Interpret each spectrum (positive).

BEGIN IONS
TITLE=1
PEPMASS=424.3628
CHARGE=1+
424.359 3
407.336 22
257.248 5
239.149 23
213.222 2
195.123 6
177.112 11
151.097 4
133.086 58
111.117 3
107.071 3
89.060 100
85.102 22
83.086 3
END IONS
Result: Likely Laureth-5, CCCCCCCCCCCCOCCOCCOCCOCCOCCO or a close isomer (C22H46O6, [M+NH4]+). Likely class: Organooxygen compounds. tR 638 s.
Structure candidates for C22H46O6 [M+NH4]+, most likely first: Laureth-5, CCCCCCCCCCCCOCCOCCOCCOCCOCCO 0.82; none of these 0.18
Fragment ions: 407.336 C22H47O6+ loss of NH3; 239.149 C10H23O6+ loss of C12H27N; 195.123 C8H19O5+; 85.102 C6H13+

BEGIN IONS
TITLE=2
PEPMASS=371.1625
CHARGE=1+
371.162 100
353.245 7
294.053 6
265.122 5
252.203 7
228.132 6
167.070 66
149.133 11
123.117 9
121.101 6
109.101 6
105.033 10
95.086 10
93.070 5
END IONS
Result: Tentative composition C20H23N2O5+. tR 642 s.
Fragment ions: 371.162 C20H23N2O5+ (precursor); 265.122 C18H17O2+ loss of C2H6N2O3; 167.070 C9H11O3+; 149.133 C11H17+; 123.117 C9H15+; 121.101 C9H13+; 109.101 C8H13+; 105.033 C7H5O+; 95.086 C7H11+; 93.070 C7H9+

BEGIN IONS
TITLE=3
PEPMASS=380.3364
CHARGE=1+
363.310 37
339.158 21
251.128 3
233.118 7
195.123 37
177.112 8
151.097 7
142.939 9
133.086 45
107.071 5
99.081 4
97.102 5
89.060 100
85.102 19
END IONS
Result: Likely 3,6,9,12-Tetraoxatetracosan-1-ol, CCCCCCCCCCCCOCCOCCOCCOCCO or a close isomer (C20H42O5, [M+NH4]+). Likely class: Organooxygen compounds. tR 634 s.
Structure candidates for C20H42O5 [M+NH4]+, most likely first: 3,6,9,12-Tetraoxatetracosan-1-ol, CCCCCCCCCCCCOCCOCCOCCOCCO 0.81; 2-[2-[2-[2-(3-methylundecoxy)ethoxy]ethoxy]ethoxy]ethanol, CCCCCCCCC(C)CCOCCOCCOCCOCCO 0.06; none of these 0.13
Fragment ions: 363.310 C20H43O5+ loss of NH3; 195.123 C8H19O5+ loss of C12H27N; 151.097 C6H15O4+; 107.071 C4H11O3+; 97.102 C7H13+; 85.102 C6H13+

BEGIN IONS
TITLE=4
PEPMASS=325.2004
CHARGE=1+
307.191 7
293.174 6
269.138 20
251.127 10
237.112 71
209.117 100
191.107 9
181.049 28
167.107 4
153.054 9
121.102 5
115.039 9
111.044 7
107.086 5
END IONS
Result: Ion C18H29O5+, likely [M+H]+ of C18H28O5; structure open. tR 608 s.
Fragment ions: 307.191 C18H27O4+ loss of H2O; 269.138 C14H21O5+ loss of C4H8; 237.112 C13H17O4+ loss of C5H12O; 209.117 C12H17O3+ loss of C6H12O2; 191.107 C12H15O2+ loss of C6H14O3; 181.049 C9H9O4+ loss of C9H20O; 167.107 C10H15O2+ loss of C8H14O3; 153.054 C8H9O3+ loss of C10H20O2; 121.102 C9H13+; 115.039 C5H7O3+; 111.044 C6H7O2+; 107.086 C8H11+

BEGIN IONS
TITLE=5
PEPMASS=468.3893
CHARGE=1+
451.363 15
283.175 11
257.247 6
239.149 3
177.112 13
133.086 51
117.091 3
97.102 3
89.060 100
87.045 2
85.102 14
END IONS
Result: Ion C24H54NO7+, likely [M+NH4]+ of C24H50O7; structure open. Likely class: Organooxygen compounds. tR 641 s.
Structure candidates for C24H50O7 [M+NH4]+, most likely first: Hexaethylene glycol monododecyl ether, CCCCCCCCCCCCOCCOCCOCCOCCOCCOCCO 0.38; CCCCCCCCCCC(C)OCCOCCOCCOCCOCCOCCO (in silico) 0.05; none of these 0.57
Fragment ions: 451.363 C24H51O7+ loss of NH3; 283.175 C12H27O7+ loss of C12H27N; 257.247 C16H33O2+; 85.102 C6H13+

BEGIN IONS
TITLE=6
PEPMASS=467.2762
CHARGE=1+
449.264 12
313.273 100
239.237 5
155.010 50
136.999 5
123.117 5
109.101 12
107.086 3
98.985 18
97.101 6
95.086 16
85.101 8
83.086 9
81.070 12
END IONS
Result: Tentative composition C22H44O8P+. tR 625 s.

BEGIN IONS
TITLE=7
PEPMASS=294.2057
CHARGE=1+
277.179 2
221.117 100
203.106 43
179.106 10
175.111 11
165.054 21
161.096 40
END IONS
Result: Ion formula C17H28NO3+; adduct and structure open. tR 613 s.

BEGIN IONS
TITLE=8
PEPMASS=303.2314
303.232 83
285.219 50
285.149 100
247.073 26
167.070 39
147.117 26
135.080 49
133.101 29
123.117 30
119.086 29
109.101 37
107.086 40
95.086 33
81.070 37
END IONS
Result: Ion formula C20H31O2+; adduct and structure open. tR 607 s.
Fragment ions: 303.232 C20H31O2+ (precursor); 147.117 C11H15+ loss of C9H16O2; 133.101 C10H13+ loss of C10H18O2; 123.117 C9H15+ loss of C11H16O2; 119.086 C9H11+ loss of C11H20O2; 109.101 C8H13+ loss of C12H18O2; 107.086 C8H11+ loss of C12H20O2; 95.086 C7H11+; 81.070 C6H9+

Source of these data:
Source given for the study: environmental samples
MS platform: Q Exactive
Preparation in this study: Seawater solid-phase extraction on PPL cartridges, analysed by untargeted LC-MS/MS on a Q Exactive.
Extract: PPL solid-phase extraction
Material: coastal sea water DOM
Project: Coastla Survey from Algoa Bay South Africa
